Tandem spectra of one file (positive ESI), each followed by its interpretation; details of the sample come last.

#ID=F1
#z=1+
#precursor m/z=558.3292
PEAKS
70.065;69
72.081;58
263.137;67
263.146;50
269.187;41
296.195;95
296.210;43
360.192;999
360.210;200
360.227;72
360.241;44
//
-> Best ion formula, uncertain: C29H44N5O6+. RT = 327 s.
Annotated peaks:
  m/z 360.227 C20H30N3O3+
  m/z 360.210 C25H28O2+•
  m/z 360.192 C19H26N3O4+
  m/z 296.210 C19H26N3+
  m/z 296.195 C15H26N3O3+
  m/z 269.187 C14H25N2O3+
  m/z 72.081 C4H10N+
  m/z 70.065 C4H8N+

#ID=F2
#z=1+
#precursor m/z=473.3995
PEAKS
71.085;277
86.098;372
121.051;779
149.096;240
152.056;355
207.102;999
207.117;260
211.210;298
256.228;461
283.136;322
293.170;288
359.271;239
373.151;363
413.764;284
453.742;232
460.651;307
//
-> Formula: undetermined. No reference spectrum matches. RT = 403 s

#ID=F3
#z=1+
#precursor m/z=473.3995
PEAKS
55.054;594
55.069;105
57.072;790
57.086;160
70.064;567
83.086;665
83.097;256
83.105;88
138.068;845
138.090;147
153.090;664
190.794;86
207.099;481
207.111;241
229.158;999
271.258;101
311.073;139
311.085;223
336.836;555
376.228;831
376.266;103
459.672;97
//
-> Formula: undetermined. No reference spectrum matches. RT = 371 s

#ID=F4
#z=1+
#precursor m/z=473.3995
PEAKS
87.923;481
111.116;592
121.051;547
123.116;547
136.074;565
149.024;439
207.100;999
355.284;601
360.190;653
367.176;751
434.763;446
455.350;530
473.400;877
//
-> alpha-TOCHOPHERYL ACETATE, CC(=O)Oc1c(C)c(C)c2c(c1C)CCC(C)(CCCC(C)CCCC(C)CCCC(C)C)O2 or a close isomer (C31H52O3, [M+H]+). Some main peaks are unassigned, so the spectrum may be mixed. RT = 381 s

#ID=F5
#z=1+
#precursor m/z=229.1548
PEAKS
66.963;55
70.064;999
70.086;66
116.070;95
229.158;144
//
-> Best ion formula, uncertain: C11H21N2O3+. RT = 332 s.
Annotated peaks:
  m/z 116.070 C5H10NO2+
  m/z 70.064 C4H8N+
Ranked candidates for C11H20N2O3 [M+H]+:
  Pro-ile, CCC(C)C(NC(=O)C1CCCN1)C(=O)O (0.35)
  none of these (0.65)

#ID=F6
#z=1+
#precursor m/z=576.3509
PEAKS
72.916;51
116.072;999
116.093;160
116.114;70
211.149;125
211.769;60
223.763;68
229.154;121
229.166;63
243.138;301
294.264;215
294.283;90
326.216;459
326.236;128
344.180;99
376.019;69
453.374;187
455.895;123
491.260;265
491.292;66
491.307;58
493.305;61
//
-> Best ion formula, uncertain: C28H46N7O6+. This scan alone may not settle the call. RT = 296 s.
Annotated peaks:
  m/z 491.260 C23H35N6O6+
  m/z 344.180 C15H26N3O6+
  m/z 326.236 C21H30N2O+•
  m/z 294.264 C16H32N5+
  m/z 243.138 C16H19O2+
  m/z 229.166 C10H21N4O2+
  m/z 229.154 C11H21N2O3+
  m/z 211.149 C16H19+
Ranked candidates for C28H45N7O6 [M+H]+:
  CC(C)CC(NC(=O)C1CCCN1C(=O)C(CC(C)C)NC(=O)C(N)Cc1cnc[nH]1)C(=O)N1CCCC1C(=O)O (0.12)
  CCC(C)C(NC(=O)C1CCCN1C(=O)C(NC(=O)C(N)Cc1cnc[nH]1)C(C)CC)C(=O)N1CCCC1C(=O)O (in silico) (0.06)
  CC(C)CC(N)C(=O)NC(Cc1cnc[nH]1)C(=O)N1CCCC1C(=O)NC(CC(C)C)C(=O)N1CCCC1C(=O)O (in silico) (0.05)
  none of these (0.77)

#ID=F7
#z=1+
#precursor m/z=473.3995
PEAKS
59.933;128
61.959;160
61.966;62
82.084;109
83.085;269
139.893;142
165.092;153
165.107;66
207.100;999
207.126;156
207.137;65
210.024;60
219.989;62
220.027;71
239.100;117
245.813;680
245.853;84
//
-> [M+H]+ of C31H52O3; a weak lead is alpha-TOCHOPHERYL ACETATE, CC(=O)Oc1c(C)c(C)c2c(c1C)CCC(C)(CCCC(C)CCCC(C)CCCC(C)C)O2 or something close to it. RT = 376 s

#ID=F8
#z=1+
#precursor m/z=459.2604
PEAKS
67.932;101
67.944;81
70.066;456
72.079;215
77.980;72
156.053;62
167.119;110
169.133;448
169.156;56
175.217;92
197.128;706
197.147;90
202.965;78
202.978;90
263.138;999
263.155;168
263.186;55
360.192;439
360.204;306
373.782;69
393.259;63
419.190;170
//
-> C24H35N4O5+; most likely C24H34N4O5 as [M+H]+. No structure assigned. RT = 299 s.
Annotated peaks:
  m/z 360.204 C20H28N2O4+•
  m/z 360.192 C19H26N3O4+
  m/z 263.155 C18H19N2+
  m/z 263.138 C14H19N2O3+
  m/z 197.128 C10H17N2O2+
  m/z 169.133 C9H17N2O+
  m/z 70.066 C4H8N+
Ranked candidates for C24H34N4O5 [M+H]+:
  CC(C)C(N)C(=O)N1CCCC1C(=O)N1CCCC1C(=O)NC(Cc1ccccc1)C(=O)O (in silico) (0.11)
  CC(C)C(NC(=O)C1CCCN1)C(=O)N1CCCC1C(=O)NC(Cc1ccccc1)C(=O)O (in silico) (0.03)
  none of these (0.86)

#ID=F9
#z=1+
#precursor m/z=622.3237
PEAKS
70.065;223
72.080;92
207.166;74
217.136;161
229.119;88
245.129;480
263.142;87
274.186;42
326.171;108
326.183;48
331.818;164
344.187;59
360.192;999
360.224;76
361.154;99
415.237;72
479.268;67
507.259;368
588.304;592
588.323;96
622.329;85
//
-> Best ion formula, uncertain: C33H44N5O7+. RT = 342 s.
Annotated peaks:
  m/z 622.329 precursor
  m/z 507.259 C28H35N4O5+
  m/z 479.268 C32H35N2O2+
  m/z 415.237 C27H31N2O2+
  m/z 361.154 C22H21N2O3+
  m/z 360.224 C15H30N5O5+
  m/z 360.192 C19H26N3O4+
  m/z 326.183 C14H24N5O4+
  m/z 326.171 C15H24N3O5+
  m/z 274.186 C11H24N5O3+
  m/z 263.142 C19H19O+
  m/z 245.129 C14H17N2O2+
  m/z 229.119 C10H17N2O4+
  m/z 72.080 C4H10N+
  m/z 70.065 C4H8N+
Ranked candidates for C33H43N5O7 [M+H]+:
  CC(C)C(NC(=O)C(N)Cc1ccc(O)cc1)C(=O)N1CCCC1C(=O)NC(Cc1ccccc1)C(=O)N1CCCC1C(=O)O (0.15)
  none of these (0.85)

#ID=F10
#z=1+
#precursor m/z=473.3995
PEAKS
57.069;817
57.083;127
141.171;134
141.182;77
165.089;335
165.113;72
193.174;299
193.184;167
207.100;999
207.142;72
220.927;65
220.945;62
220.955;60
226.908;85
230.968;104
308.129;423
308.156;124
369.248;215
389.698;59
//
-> The ion is C31H53O3+. RT = 374 s

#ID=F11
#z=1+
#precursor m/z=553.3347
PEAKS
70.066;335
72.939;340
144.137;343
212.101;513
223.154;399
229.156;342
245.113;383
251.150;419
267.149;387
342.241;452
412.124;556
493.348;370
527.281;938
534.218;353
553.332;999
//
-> Best ion formula, uncertain: C26H45N6O7+. The call may need more than this one scan. RT = 290 s.
Annotated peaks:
  m/z 553.332 precursor
  m/z 267.149 C17H19N2O+
  m/z 245.113 C10H17N2O5+
  m/z 229.156 C14H19N3+•
  m/z 144.137 C8H18NO+
  m/z 70.066 C4H8N+
Ranked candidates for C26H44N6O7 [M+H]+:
  CC(C)CC(N)C(=O)N1CCCC1C(=O)NC(C(=O)N1CCCC1C(=O)NC(CCC(N)=O)C(=O)O)C(C)C (0.30)
  CCC(C)C(N)C(=O)N1CCCC1C(=O)NC(C(=O)N1CCCC1C(=O)NC(CCC(N)=O)C(=O)O)C(C)C (in silico) (0.04)
  none of these (0.66)

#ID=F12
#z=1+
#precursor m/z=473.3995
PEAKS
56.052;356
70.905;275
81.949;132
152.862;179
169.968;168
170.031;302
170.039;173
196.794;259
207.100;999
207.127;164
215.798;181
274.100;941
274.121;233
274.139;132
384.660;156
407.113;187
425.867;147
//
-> The ion is C31H53O3+. Some main peaks are unassigned, so the spectrum may be mixed. RT = 411 s

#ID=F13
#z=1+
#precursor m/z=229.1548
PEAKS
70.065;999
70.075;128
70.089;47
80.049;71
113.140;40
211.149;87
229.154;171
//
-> Best ion formula, uncertain: C11H21N2O3+. May be an in-source fragment. RT = 293 s.
Annotated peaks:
  m/z 229.154 precursor
  m/z 80.049 C5H6N+
  m/z 70.065 C4H8N+

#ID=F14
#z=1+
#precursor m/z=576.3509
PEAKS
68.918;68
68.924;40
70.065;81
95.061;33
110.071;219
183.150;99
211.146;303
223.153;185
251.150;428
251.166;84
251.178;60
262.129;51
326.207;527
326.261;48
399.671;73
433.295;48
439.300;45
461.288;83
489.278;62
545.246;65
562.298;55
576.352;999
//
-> C28H46N7O6+; most likely C28H45N7O6 as [M+H]+. No structure assigned. Likely class: Polypeptides. RT = 290 s.
Annotated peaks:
  m/z 576.352 precursor
  m/z 439.300 C21H39N6O4+
  m/z 251.178 C19H23+
  m/z 251.166 C18H21N+•
  m/z 251.150 C12H19N4O2+
  m/z 183.150 C10H19N2O+
  m/z 110.071 C5H8N3+
  m/z 95.061 C5H7N2+
  m/z 70.065 C4H8N+
Ranked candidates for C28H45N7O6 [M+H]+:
  CC(C)CC(NC(=O)C1CCCN1C(=O)C(CC(C)C)NC(=O)C(N)Cc1cnc[nH]1)C(=O)N1CCCC1C(=O)O (0.17)
  CCC(C)C(NC(=O)C1CCCN1C(=O)C(NC(=O)C(N)Cc1cnc[nH]1)C(C)CC)C(=O)N1CCCC1C(=O)O (in silico) (0.08)
  CC(C)CC(N)C(=O)NC(Cc1cnc[nH]1)C(=O)N1CCCC1C(=O)NC(CC(C)C)C(=O)N1CCCC1C(=O)O (in silico) (0.06)
  none of these (0.69)

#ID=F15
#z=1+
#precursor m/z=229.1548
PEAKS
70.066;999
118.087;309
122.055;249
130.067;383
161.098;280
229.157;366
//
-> C11H21N2O3+; most likely C11H20N2O3 as [M+H]+. No structure assigned. RT = 295 s.
Annotated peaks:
  m/z 229.157 precursor
  m/z 118.087 C5H12NO2+
  m/z 70.066 C4H8N+

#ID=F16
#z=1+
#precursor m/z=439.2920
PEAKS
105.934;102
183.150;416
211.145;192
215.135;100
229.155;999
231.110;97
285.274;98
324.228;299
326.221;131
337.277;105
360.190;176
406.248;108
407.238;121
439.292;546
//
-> Best ion formula, uncertain: C22H39N4O5+. The call may need more than this one scan. RT = 318 s.
Annotated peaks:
  m/z 439.292 precursor
  m/z 406.248 C22H34N2O5+•
  m/z 326.221 C20H28N3O+
  m/z 324.228 C17H30N3O3+
  m/z 229.155 C11H21N2O3+
  m/z 211.145 C11H19N2O2+
  m/z 183.150 C10H19N2O+

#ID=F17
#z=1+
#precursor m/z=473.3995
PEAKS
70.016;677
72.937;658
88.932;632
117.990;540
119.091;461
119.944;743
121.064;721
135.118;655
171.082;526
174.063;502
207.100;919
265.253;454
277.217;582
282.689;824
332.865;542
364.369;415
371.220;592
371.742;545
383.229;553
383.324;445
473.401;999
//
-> Best ion formula, uncertain: C31H53O3+. Some main peaks are unassigned, so the spectrum may be mixed. RT = 405 s

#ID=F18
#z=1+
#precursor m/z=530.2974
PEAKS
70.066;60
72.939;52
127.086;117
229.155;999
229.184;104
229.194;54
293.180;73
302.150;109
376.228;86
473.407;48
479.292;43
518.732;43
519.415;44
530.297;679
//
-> C27H40N5O6+; most likely C27H39N5O6 as [M+H]+. No structure assigned. Likely class: Polypeptides. This scan alone may not settle the call. RT = 350 s.
Annotated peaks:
  m/z 530.297 precursor
  m/z 376.228 C25H30NO2+
  m/z 302.150 C16H20N3O3+
  m/z 293.180 C11H25N4O5+
  m/z 229.194 C17H25+
  m/z 229.184 C16H23N+•
  m/z 229.155 C11H21N2O3+
  m/z 127.086 C6H11N2O+
  m/z 70.066 C4H8N+
Ranked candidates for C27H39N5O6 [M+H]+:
  CCC(C)C(NC(=O)C1CCCN1C(=O)C(Cc1ccccc1)NC(=O)C1CCCN1C(=O)CN)C(=O)O (0.44)
  CC(C)CC(NC(=O)C1CCCN1C(=O)C(Cc1ccccc1)NC(=O)C1CCCN1C(=O)CN)C(=O)O (0.19)
  none of these (0.37)

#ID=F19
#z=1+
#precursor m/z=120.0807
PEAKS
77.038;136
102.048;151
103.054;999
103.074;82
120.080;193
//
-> The ion is C8H10N+. This scan alone may not settle the call. RT = 307 s.
Annotated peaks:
  m/z 120.080 precursor
  m/z 103.054 C8H7+
  m/z 77.038 C6H5+

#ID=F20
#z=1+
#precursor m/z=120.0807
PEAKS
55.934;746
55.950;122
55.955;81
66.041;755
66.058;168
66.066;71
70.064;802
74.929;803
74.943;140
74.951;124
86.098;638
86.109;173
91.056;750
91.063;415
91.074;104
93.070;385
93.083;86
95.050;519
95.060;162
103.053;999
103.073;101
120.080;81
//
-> The ion is C8H10N+. Some main peaks are unassigned, so the spectrum may be mixed. RT = 293 s

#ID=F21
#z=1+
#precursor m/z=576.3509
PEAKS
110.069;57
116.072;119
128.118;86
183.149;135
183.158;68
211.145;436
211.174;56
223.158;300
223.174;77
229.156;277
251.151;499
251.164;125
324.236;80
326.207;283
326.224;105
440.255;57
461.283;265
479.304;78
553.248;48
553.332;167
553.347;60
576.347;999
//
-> C28H46N7O6+; most likely C28H45N7O6 as [M+H]+. No structure assigned. RT = 287 s.
Annotated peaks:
  m/z 576.347 precursor
  m/z 440.255 C25H34N3O4+
  m/z 324.236 C11H30N7O4+
  m/z 251.164 C15H23O3+
  m/z 229.156 C14H19N3+•
  m/z 223.158 C13H21NO2+•
  m/z 211.145 C11H19N2O2+
  m/z 183.149 C10H19N2O+
  m/z 128.118 C6H14N3+
Ranked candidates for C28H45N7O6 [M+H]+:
  CC(C)CC(NC(=O)C1CCCN1C(=O)C(CC(C)C)NC(=O)C(N)Cc1cnc[nH]1)C(=O)N1CCCC1C(=O)O (0.14)
  CC(C)CC(N)C(=O)NC(Cc1cnc[nH]1)C(=O)N1CCCC1C(=O)NC(CC(C)C)C(=O)N1CCCC1C(=O)O (in silico) (0.08)
  CCC(C)C(NC(=O)C1CCCN1C(=O)C(NC(=O)C(N)Cc1cnc[nH]1)C(C)CC)C(=O)N1CCCC1C(=O)O (in silico) (0.06)
  none of these (0.72)

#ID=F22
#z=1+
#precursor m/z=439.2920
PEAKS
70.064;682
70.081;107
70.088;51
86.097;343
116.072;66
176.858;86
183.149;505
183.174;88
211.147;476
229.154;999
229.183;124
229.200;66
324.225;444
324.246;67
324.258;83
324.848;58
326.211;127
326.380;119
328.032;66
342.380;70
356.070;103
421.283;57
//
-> Formula: undetermined. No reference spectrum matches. RT = 316 s

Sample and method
Organism or sample type: Bacillus subtilis
MS platform: 6545 Q-TOF LC/MS
Preparation in this study: Culture extracts analysed by LC-MS/MS on an Agilent 6545 Q-TOF.
Strain: NCIB 3610
Data set: Bacillus subtilis 3610 TTC induction preliminary results v1
